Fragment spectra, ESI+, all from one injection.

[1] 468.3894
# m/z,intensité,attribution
80.0550,5,
81.0704,4,
83.0861,3,
85.1017,19,C6H13+
87.0446,6,C4H7O2+
89.0602,100,
93.0704,3,
95.0860,6,C7H11+
97.1016,5,C7H13+
102.0680,4,
107.0859,4,C8H11+
109.1015,4,C8H13+
111.1171,3,
117.0912,3,
133.0860,55,
177.1121,21,
221.1380,5,
257.2472,4,C16H33O2+
283.1748,10,C12H27O7+
447.3460,3,
451.3660,11,
452.3702,3,
Likely formula C24H50O7 ([M+NH4]+, ion C24H54NO7+). Class: Organooxygen compounds. Confidence 0.80. Retention 328 s.
Structure candidates for C24H50O7 [M+NH4]+, most likely first: Hexaethylene glycol monododecyl ether, CCCCCCCCCCCCOCCOCCOCCOCCOCCOCCO (38%); CCCCCCCCCCC(C)OCCOCCOCCOCCOCCOCCO (in silico) (5%); not listed (57%)

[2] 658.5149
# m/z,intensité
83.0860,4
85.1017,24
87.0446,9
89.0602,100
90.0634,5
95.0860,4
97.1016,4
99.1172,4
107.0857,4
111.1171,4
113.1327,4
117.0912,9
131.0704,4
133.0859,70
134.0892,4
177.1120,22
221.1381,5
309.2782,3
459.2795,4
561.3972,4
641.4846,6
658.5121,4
Fragments with one fitting formula: 133.0859 C6H13O3+, 117.0912 C6H13O2+, 89.0602 C4H9O2+, 87.0446 C4H7O2+, 85.1017 C6H13+. No confident formula. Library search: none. Retention 330 s.

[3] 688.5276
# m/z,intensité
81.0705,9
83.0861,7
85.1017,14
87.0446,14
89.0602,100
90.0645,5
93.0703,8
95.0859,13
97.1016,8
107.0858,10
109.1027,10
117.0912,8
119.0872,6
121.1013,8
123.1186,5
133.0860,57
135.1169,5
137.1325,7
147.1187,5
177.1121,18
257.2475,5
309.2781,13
Fragments with one fitting formula: 137.1325 C10H17+, 133.0860 C6H13O3+, 121.1013 C9H13+, 117.0912 C6H13O2+, 107.0858 C8H11+, 97.1016 C7H13+, 95.0859 C7H11+, 93.0703 C7H9+, 89.0602 C4H9O2+, 87.0446 C4H7O2+, 85.1017 C6H13+, 83.0861 C6H11+, 81.0705 C6H9+. No confident formula. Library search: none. Retention 331 s.

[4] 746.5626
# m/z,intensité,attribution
83.0861,3,
85.1017,18,C6H13+
87.0446,12,C4H7O2+
89.0602,100,C4H9O2+
90.0636,4,
97.1016,3,
99.1173,3,
111.1171,3,
113.1327,3,
117.0913,10,C6H13O2+
131.0704,4,
133.0860,63,C6H13O3+
134.0894,4,
175.0969,3,
177.1121,20,C8H17O4+
183.2107,4,
221.1381,4,
271.2631,4,
283.2626,5,C18H35O2+
315.2895,3,
729.5359,3,
746.5619,4,C37H80NO13+ (precursor)
Tentatively CCCCCCCCCCCCCOCCOCCOCCOCCOCCOCCOCCOCCOCCOCCOCCOCCO or a related isomer (C37H76O13, [M+NH4]+). Confidence 0.51. Retention 335 s.
Structure candidates for C37H76O13 [M+NH4]+, most likely first: CCCCCCCCCCCCCOCCOCCOCCOCCOCCOCCOCCOCCOCCOCCOCCOCCO (37%); CC(C)CCCCCCCCCCOCCOCCOCCOCCOCCOCCOCCOCCOCCOCCOCCOCCO (4%); not listed (59%)

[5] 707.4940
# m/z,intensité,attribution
81.0704,3,C6H9+
87.0455,4,
89.0602,13,C4H9O2+
93.0704,3,C7H9+
95.0860,5,C7H11+
97.1017,2,C7H13+
99.0445,3,C5H7O2+
107.0859,4,C8H11+
109.1015,5,C8H13+
111.0445,2,C6H7O2+
119.0858,2,C9H11+
121.1029,4,
123.1185,2,
125.0961,2,C8H13O+
133.0860,8,C6H13O3+
135.1187,2,
137.1344,2,
147.1169,2,C11H15+
281.2473,10,C18H33O2+
309.2784,13,C20H37O2+
310.2825,3,
707.4916,100,C35H72NaO12+ (precursor)
Best ion formula, uncertain: C35H72NaO12+. Another ion of the same compound would help confirm this. Confidence 0.64. Retention 337 s.

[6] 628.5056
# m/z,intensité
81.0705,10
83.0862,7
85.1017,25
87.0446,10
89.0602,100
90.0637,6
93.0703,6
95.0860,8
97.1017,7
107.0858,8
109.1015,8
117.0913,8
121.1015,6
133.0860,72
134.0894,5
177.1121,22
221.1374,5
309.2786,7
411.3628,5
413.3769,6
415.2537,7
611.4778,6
Fragments with one fitting formula: 133.0860 C6H13O3+, 121.1015 C9H13+, 117.0913 C6H13O2+, 109.1015 C8H13+, 107.0858 C8H11+, 97.1017 C7H13+, 95.0860 C7H11+, 93.0703 C7H9+, 89.0602 C4H9O2+, 87.0446 C4H7O2+, 85.1017 C6H13+, 83.0862 C6H11+, 81.0705 C6H9+. No confident formula. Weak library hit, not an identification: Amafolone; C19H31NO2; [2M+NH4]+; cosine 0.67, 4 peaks. Retention 339 s.

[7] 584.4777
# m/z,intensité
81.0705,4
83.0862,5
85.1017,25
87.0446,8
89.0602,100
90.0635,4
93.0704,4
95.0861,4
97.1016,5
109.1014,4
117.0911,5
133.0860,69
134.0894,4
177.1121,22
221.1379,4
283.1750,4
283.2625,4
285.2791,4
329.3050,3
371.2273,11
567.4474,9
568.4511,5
Fragments with one fitting formula: 133.0860 C6H13O3+, 117.0911 C6H13O2+, 89.0602 C4H9O2+, 87.0446 C4H7O2+, 85.1017 C6H13+, 83.0862 C6H11+. No confident formula. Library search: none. Retention 340 s.

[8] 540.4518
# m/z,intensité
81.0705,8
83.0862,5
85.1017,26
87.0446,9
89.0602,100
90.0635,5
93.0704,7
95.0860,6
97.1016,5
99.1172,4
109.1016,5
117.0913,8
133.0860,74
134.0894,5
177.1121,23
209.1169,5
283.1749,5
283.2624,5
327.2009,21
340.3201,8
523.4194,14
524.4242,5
Fragments with one fitting formula: 133.0860 C6H13O3+, 117.0913 C6H13O2+, 97.1016 C7H13+, 95.0860 C7H11+, 93.0704 C7H9+, 89.0602 C4H9O2+, 87.0446 C4H7O2+, 85.1017 C6H13+, 83.0862 C6H11+, 81.0705 C6H9+. No confident formula. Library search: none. Retention 340 s.

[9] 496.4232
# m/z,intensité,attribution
81.0705,5,C6H9+
83.0861,6,C6H11+
85.1017,21,C6H13+
89.0602,100,
90.0636,5,
93.0703,4,
95.0860,6,C7H11+
97.1016,6,C7H13+
107.0857,4,
109.1015,4,C8H13+
111.1171,4,
133.0860,66,
134.0894,5,
153.0909,7,C9H13O2+
177.1121,20,
195.1226,4,
283.1749,31,C12H27O7+
283.2629,5,
284.1777,5,
447.3479,4,
479.3948,14,C26H55O7+ loss of NH3
480.3986,6,
Tentatively 3,6,9,12,15,18-Hexaoxadotriacontan-1-ol, CCCCCCCCCCCCCCOCCOCCOCCOCCOCCOCCO or a related isomer (C26H54O7, [M+NH4]+). Class: Organooxygen compounds. Confidence 0.57. Retention 343 s.
Structure candidates for C26H54O7 [M+NH4]+, most likely first: 3,6,9,12,15,18-Hexaoxadotriacontan-1-ol, CCCCCCCCCCCCCCOCCOCCOCCOCCOCCOCCO (57%); not listed (43%)

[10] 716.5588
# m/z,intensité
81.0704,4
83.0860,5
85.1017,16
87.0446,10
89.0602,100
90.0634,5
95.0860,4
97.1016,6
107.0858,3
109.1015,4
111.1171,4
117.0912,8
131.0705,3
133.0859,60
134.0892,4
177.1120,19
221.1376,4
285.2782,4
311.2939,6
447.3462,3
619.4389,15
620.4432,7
Fragments with one fitting formula: 133.0859 C6H13O3+, 117.0912 C6H13O2+, 97.1016 C7H13+, 89.0602 C4H9O2+, 87.0446 C4H7O2+, 85.1017 C6H13+, 83.0860 C6H11+. No confident formula. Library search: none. Retention 344 s.

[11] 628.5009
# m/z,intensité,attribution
81.0705,3,
83.0861,4,C6H11+
85.1017,16,C6H13+
87.0446,6,C4H7O2+
89.0603,100,C4H9O2+
90.0635,4,
97.1016,5,C7H13+
111.1172,3,
117.0913,8,C6H13O2+
133.0860,58,C6H13O3+
134.0894,5,
177.1121,20,C8H17O4+
221.1381,3,
283.2631,4,
285.2786,6,C18H37O2+
329.3047,3,
411.3620,8,
412.3654,7,
415.2540,4,C18H39O10+
447.3469,3,
611.4734,6,C32H67O10+ loss of NH3
628.5014,3,C32H70NO10+ (precursor)
Tentatively CCCCCCCCCCCCCCOCCOCCOCCOCCOCCOCCOCCOCCOCCO or a related isomer (C32H66O10, [M+NH4]+). Class: Organooxygen compounds. Confidence 0.67. Retention 345 s.
Structure candidates for C32H66O10 [M+NH4]+, most likely first: CCCCCCCCCCCCCCOCCOCCOCCOCCOCCOCCOCCOCCOCCO (67%); not listed (33%)

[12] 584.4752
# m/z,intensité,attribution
83.0861,4,
85.1018,16,C6H13+
87.0446,5,C4H7O2+
89.0603,100,C4H9O2+
90.0635,5,
97.1017,5,C7H13+
111.1171,3,
117.0913,6,C6H13O2+
131.0704,2,
133.0860,60,C6H13O3+
134.0894,4,
177.1121,20,C8H17O4+
221.1383,4,
283.1751,2,
283.2629,7,C18H35O2+
285.2787,6,C18H37O2+
329.3048,3,
371.2275,7,C16H35O9+
447.3469,2,
567.4467,8,C30H63O9+ loss of NH3
568.4496,3,
584.4729,2,C30H66NO9+ (precursor)
Tentatively CCCCCCCCCCCCCCOCCOCCOCCOCCOCCOCCOCCOCCO or a related isomer (C30H62O9, [M+NH4]+). Class: Organooxygen compounds. Confidence 0.65. Retention 346 s.
Structure candidates for C30H62O9 [M+NH4]+, most likely first: CCCCCCCCCCCCCCOCCOCCOCCOCCOCCOCCOCCOCCO (65%); not listed (35%)

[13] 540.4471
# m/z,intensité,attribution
83.0861,5,C6H11+
85.1017,17,C6H13+
87.0446,5,C4H7O2+
89.0602,100,
90.0636,5,
97.1017,6,C7H13+
111.1171,3,
117.0912,5,C6H13O2+
133.0860,61,
134.0893,4,
177.1121,19,
221.1382,3,
264.2687,5,C18H34N+
265.2720,7,
283.1751,3,
283.2625,9,C18H35O2+
285.2791,6,C18H37O2+
327.2010,10,C14H31O8+
329.3037,4,
447.3461,3,
523.4203,12,C28H59O8+ loss of NH3
524.4234,4,
Tentatively CCCCCCCCCCCCCCOCCOCCOCCOCCOCCOCCOCCO or a related isomer (C28H58O8, [M+NH4]+). Class: Organooxygen compounds. Confidence 0.52. Retention 347 s.
Structure candidates for C28H58O8 [M+NH4]+, most likely first: CCCCCCCCCCCCCCOCCOCCOCCOCCOCCOCCOCCO (52%); not listed (48%)

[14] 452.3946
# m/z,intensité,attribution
81.0706,5,C6H9+
83.0861,5,C6H11+
85.1017,18,C6H13+
89.0602,100,
90.0635,5,
95.0860,5,C7H11+
97.1018,5,C7H13+
107.0718,3,
109.1016,3,
111.1185,3,
133.0860,56,
134.0892,4,
151.0986,5,
177.1122,10,
195.1255,3,
239.1488,21,C10H23O6+
240.1564,3,
285.2790,4,
370.3008,9,
435.3688,22,C24H51O6+ loss of NH3
436.3706,8,
447.3462,3,
Tentatively CCCCCCCCCCCCCCOCCOCCOCCOCCOCCO or a related isomer (C24H50O6, [M+NH4]+). Class: Organooxygen compounds. Confidence 0.54. Retention 349 s.
Structure candidates for C24H50O6 [M+NH4]+, most likely first: CCCCCCCCCCCCCCOCCOCCOCCOCCOCCO (54%); not listed (46%)

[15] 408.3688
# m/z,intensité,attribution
81.0713,3,
83.0861,3,
85.1017,16,C6H13+
89.0602,100,
90.0646,5,
95.0860,5,C7H11+
97.1016,4,C7H13+
107.0707,7,C4H11O3+
107.0873,2,
109.1015,3,
111.1171,3,
121.1016,2,
133.0860,45,
134.0910,3,
151.0965,6,C6H15O4+
177.1122,9,
195.1227,38,C8H19O5+
196.1259,4,
257.0443,4,
285.2782,3,
391.3416,33,C22H47O5+ loss of NH3
392.3453,10,
Tentatively 2-[2-[2-(2-tetradecoxyethoxy)ethoxy]ethoxy]ethanol, CCCCCCCCCCCCCCOCCOCCOCCOCCO or a related isomer (C22H46O5, [M+NH4]+). Class: Organooxygen compounds. Confidence 0.69. Retention 349 s.
Structure candidates for C22H46O5 [M+NH4]+, most likely first: 2-[2-[2-(2-tetradecoxyethoxy)ethoxy]ethoxy]ethanol, CCCCCCCCCCCCCCOCCOCCOCCOCCO (69%); not listed (31%)

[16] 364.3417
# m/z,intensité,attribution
83.0861,2,
85.1017,16,C6H13+
86.1049,1,
89.0602,100,
90.0634,5,
97.1017,2,
99.1171,1,
107.0706,5,C4H11O3+
111.1171,2,
113.1329,1,
133.0860,29,
134.0892,2,
151.0964,68,C6H15O4+
152.0999,5,
285.2783,2,
347.3152,17,C20H43O4+ loss of NH3
348.3185,5,
Tentatively 2-[2-(2-tetradecoxyethoxy)ethoxy]ethanol, CCCCCCCCCCCCCCOCCOCCOCCO or a related isomer (C20H42O4, [M+NH4]+). Class: Organooxygen compounds. Confidence 0.61. Retention 351 s.
Structure candidates for C20H42O4 [M+NH4]+, most likely first: 2-[2-(2-tetradecoxyethoxy)ethoxy]ethanol, CCCCCCCCCCCCCCOCCOCCOCCO (61%); not listed (39%)

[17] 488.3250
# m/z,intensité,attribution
83.0861,3,
85.1017,14,C6H13+
86.1050,1,
87.0447,1,
89.0602,100,C4H9O2+
90.0634,5,
97.1016,3,
99.1172,2,
107.0706,6,C4H11O3+
111.1171,2,
113.1327,1,
133.0859,47,C6H13O3+
134.0892,3,
151.0963,6,C6H15O4+
177.1120,12,C8H17O4+
195.1226,43,C8H19O5+
196.1260,4,
285.2786,4,
347.3170,1,
391.3414,90,C22H47O5+ loss of H3NO3S
392.3447,28,
393.3474,3,
Likely CCCCCCCCCCCCCCOCCOCCOCCOCCOS(=O)(=O)O or a close isomer (C22H46O8S, [M+NH4]+). Class: Organic sulfuric acids and derivatives. Confidence 0.74. Retention 352 s.
Structure candidates for C22H46O8S [M+NH4]+, most likely first: CCCCCCCCCCCCCCOCCOCCOCCOCCOS(=O)(=O)O (74%); not listed (26%)

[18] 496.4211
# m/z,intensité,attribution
83.0861,4,C6H11+
85.1017,18,C6H13+
87.0455,3,
89.0602,100,
90.0644,5,
97.1016,5,C7H13+
107.0718,2,
111.1170,3,
117.0916,3,
133.0860,52,
134.0894,4,
177.1120,16,
195.1228,3,
239.1530,3,
283.1747,11,C12H27O7+
285.2784,6,
329.3065,3,
414.3275,7,
435.3675,2,
447.3469,3,
479.3940,16,C26H55O7+ loss of NH3
480.3979,7,
Tentatively 3,6,9,12,15,18-Hexaoxadotriacontan-1-ol, CCCCCCCCCCCCCCOCCOCCOCCOCCOCCOCCO or a related isomer (C26H54O7, [M+NH4]+). Class: Organooxygen compounds. Confidence 0.58. Retention 353 s.
Structure candidates for C26H54O7 [M+NH4]+, most likely first: 3,6,9,12,15,18-Hexaoxadotriacontan-1-ol, CCCCCCCCCCCCCCOCCOCCOCCOCCOCCOCCO (58%); not listed (42%)

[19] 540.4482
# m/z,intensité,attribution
83.0861,5,C6H11+
85.1017,17,C6H13+
87.0446,4,C4H7O2+
89.0602,100,
90.0635,5,
97.1016,6,C7H13+
107.0704,3,
111.1172,3,
117.0912,5,C6H13O2+
125.1325,2,
133.0860,58,
134.0892,4,
177.1121,19,
221.1378,3,
239.1485,2,
241.2517,2,
285.2786,6,C18H37O2+
327.2006,8,C14H31O8+
329.3052,4,
447.3454,2,
523.4202,12,C28H59O8+ loss of NH3
524.4245,5,
Tentatively CCCCCCCCCCCCCCOCCOCCOCCOCCOCCOCCOCCO or a related isomer (C28H58O8, [M+NH4]+). Class: Organooxygen compounds. Confidence 0.53. Retention 356 s.
Structure candidates for C28H58O8 [M+NH4]+, most likely first: CCCCCCCCCCCCCCOCCOCCOCCOCCOCCOCCOCCO (53%); not listed (47%)

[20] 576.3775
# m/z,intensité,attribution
83.0860,4,
85.1017,16,C6H13+
87.0445,3,
89.0602,100,C4H9O2+
90.0635,4,
97.1016,5,C7H13+
111.1171,3,
117.0911,4,
133.0859,54,C6H13O3+
134.0892,4,
177.1120,19,C8H17O4+
221.1382,2,
239.1483,2,
283.1748,16,C12H27O7+
285.2784,9,C18H37O2+
311.2944,3,
329.3046,4,
479.3937,55,C26H55O7+ loss of H3NO3S
480.3971,20,
481.3997,3,
496.4205,7,
497.4225,3,
Tentatively CCCCCCCCCCCCCCOCCOCCOCCOCCOCCOCCOS(=O)(=O)O or a related isomer (C26H54O10S, [M+NH4]+). Class: Organic sulfuric acids and derivatives. Confidence 0.54. Retention 358 s.
Structure candidates for C26H54O10S [M+NH4]+, most likely first: CCCCCCCCCCCCCCOCCOCCOCCOCCOCCOCCOS(=O)(=O)O (54%); not listed (46%)

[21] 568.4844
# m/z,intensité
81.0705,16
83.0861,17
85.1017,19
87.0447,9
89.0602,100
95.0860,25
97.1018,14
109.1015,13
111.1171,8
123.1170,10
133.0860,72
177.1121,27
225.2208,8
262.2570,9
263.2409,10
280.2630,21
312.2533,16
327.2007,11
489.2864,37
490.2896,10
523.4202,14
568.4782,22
Fragments with one fitting formula: 133.0860 C6H13O3+, 123.1170 C9H15+, 111.1171 C8H15+, 109.1015 C8H13+, 97.1018 C7H13+, 95.0860 C7H11+, 89.0602 C4H9O2+, 87.0447 C4H7O2+, 85.1017 C6H13+, 83.0861 C6H11+, 81.0705 C6H9+. No confident formula. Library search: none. Retention 358 s.

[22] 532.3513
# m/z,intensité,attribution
83.0862,3,
85.1017,16,C6H13+
89.0602,100,C4H9O2+
90.0636,4,
97.1016,4,C7H13+
99.1173,2,
111.1172,3,
117.0912,2,
133.0860,60,C6H13O3+
134.0894,4,
151.0965,5,C6H15O4+
177.1121,14,C8H17O4+
195.1225,3,
239.1488,24,C10H23O6+
240.1521,3,
285.2785,7,C18H37O2+
311.2941,4,
329.3047,3,
435.3678,86,C24H51O6+ loss of H3NO3S
436.3712,26,
437.3734,3,
452.3956,2,
Tentatively CCCCCCCCCCCCCCOCCOCCOCCOCCOCCOS(=O)(=O)O or a related isomer (C24H50O9S, [M+NH4]+). Class: Organic sulfuric acids and derivatives. Confidence 0.59. Retention 358 s.
Structure candidates for C24H50O9S [M+NH4]+, most likely first: CCCCCCCCCCCCCCOCCOCCOCCOCCOCCOS(=O)(=O)O (59%); not listed (41%)

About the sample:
Source: Homo sapiens
MS platform: Q Exactive
Preparation in this study: Prewashed swabs wetted with 50% ethanol; extracts analyzed by data dependent LC-MS/MS on a Q Exactive.
Sample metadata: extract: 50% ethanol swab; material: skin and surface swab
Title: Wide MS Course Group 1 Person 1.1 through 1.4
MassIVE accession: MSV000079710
